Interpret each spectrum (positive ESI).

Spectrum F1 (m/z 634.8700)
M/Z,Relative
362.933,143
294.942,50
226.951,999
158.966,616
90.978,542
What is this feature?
Reads as inorganic or metal-containing ion. Estimated probability 0.80. RT 402 s.

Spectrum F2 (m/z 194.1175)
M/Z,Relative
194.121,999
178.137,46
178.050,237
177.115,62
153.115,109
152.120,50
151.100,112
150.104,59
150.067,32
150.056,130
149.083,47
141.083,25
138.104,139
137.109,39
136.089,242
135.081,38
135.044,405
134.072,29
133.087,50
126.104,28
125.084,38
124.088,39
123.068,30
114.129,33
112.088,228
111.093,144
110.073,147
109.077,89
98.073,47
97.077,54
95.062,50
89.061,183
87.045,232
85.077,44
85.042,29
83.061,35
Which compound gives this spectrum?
Mass differences fit C3H9N to 135.044. Fragments with one fitting formula: 149.083 C7H9N4+, 135.081 C9H11O+, 134.072 C7H8N3+, 133.087 C6H13O3+, 87.045 C4H7O2+, 85.077 C4H9N2+. No confident formula. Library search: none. RT 407 s.

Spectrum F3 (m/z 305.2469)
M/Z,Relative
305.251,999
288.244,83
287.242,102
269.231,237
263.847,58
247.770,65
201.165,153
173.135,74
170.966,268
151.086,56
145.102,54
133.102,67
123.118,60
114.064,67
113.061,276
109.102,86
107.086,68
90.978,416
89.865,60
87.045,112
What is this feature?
Best ion formula, uncertain: C20H33O2+. RT 414 s.

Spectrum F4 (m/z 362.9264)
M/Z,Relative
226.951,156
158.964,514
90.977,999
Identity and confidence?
Reads as salt cluster ion (C5H5O10Na6+). Estimated probability 0.94. RT 418 s.

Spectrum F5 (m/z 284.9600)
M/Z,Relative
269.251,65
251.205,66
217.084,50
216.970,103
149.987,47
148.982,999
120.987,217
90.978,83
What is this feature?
Reads as inorganic or metal-containing ion. Estimated probability 0.80. RT 422 s.

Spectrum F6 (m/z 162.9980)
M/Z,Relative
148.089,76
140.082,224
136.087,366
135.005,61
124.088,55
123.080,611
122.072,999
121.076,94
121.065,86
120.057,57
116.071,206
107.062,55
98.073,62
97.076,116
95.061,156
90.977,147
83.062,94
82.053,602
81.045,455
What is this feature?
No confident formula. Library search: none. RT 424 s.

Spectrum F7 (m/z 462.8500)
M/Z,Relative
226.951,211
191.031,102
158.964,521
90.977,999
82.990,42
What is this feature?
Reads as salt cluster ion (C4H8O10Cl2Na6K+). Estimated probability 0.87. RT 430 s.

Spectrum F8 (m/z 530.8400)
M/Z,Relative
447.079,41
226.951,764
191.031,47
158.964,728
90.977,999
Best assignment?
Reads as salt cluster ion (C5H9O12Cl2Na7K+). Estimated probability 0.85. RT 447 s.

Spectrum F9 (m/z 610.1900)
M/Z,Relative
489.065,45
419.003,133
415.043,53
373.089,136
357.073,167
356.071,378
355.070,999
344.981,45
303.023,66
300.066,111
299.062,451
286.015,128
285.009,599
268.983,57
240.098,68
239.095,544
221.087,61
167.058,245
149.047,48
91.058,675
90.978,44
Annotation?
Reads as siloxane background ion. Estimated probability 0.95. RT 450 s.

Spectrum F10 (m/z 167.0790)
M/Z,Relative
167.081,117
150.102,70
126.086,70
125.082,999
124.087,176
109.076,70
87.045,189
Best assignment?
Fragments with one fitting formula: 125.082 C5H9N4+, 87.045 C4H7O2+. No confident formula. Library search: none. RT 451 s.

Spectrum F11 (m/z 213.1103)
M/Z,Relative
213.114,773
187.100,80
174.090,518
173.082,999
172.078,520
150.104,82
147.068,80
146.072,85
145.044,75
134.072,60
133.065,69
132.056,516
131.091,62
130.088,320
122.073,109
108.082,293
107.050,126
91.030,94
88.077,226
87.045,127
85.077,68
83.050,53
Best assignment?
Fragments with one fitting formula: 132.056 C7H6N3+. No confident formula. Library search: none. RT 458 s.

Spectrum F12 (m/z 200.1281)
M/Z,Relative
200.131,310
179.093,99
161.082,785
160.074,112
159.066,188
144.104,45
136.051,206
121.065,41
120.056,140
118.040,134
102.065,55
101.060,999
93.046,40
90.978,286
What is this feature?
Best ion formula, uncertain: C10H18NO3+. RT 459 s.

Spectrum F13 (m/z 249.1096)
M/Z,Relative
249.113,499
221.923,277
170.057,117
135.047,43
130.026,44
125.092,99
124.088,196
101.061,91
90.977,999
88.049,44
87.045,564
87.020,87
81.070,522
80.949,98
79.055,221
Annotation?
Fragments with one fitting formula: 101.061 C5H9O2+, 87.045 C4H7O2+, 81.070 C6H9+. No confident formula. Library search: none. RT 464 s.

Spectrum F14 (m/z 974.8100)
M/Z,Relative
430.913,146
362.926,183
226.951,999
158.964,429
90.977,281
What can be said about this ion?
Reads as salt cluster ion (C14H10O24F6Na13+). Estimated probability 0.88. RT 464 s.

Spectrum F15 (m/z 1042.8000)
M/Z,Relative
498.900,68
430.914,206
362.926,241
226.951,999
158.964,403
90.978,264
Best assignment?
Reads as salt cluster ion (C15H11O26F6Na14+). Estimated probability 0.90. RT 465 s.

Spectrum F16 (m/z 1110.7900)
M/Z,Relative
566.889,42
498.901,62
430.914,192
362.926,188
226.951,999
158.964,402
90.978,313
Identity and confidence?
Reads as salt cluster ion (C16H12O28F6Na15+). Estimated probability 0.89. RT 465 s.

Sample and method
MS platform: Q-Exactive
Run type: blank
Method: Q-Exactive LC-MS/MS
Dataset: 3D-Maize I
Repository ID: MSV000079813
